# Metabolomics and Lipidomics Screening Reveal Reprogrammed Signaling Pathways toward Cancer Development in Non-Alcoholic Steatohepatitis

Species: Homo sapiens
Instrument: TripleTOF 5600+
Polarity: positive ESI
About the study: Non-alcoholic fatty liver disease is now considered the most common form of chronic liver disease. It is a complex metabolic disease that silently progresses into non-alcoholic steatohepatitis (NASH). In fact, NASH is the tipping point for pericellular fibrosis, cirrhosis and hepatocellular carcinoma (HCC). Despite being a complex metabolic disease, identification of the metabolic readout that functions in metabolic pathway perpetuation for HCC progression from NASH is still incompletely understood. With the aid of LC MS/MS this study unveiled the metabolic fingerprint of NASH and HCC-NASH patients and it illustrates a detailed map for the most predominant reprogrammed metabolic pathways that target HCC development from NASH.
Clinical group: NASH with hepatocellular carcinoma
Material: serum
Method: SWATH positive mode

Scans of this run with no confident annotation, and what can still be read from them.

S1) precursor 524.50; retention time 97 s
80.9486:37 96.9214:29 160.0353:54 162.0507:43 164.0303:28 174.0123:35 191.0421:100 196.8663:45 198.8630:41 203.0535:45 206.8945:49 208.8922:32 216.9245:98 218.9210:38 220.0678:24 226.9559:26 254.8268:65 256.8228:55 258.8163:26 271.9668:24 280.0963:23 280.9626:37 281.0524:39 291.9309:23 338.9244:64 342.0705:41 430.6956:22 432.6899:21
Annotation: Reads as siloxane background ion. A better scan would help confirm this. (p = 0.93)

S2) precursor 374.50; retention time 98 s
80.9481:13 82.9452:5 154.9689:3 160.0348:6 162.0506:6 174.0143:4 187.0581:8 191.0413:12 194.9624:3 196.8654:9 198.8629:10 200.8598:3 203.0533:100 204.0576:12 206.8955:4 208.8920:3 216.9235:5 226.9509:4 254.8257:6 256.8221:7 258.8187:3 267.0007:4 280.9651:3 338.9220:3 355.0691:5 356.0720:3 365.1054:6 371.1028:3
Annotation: Reads as siloxane background ion. A better scan would help confirm this. (p = 0.93)

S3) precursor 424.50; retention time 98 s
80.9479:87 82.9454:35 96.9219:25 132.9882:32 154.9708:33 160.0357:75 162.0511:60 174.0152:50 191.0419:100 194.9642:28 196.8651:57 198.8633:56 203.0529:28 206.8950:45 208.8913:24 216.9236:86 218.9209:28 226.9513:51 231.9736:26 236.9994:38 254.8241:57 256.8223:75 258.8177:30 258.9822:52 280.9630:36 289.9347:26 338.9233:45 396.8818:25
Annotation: Reads as siloxane background ion. A better scan would help confirm this. (p = 0.93)
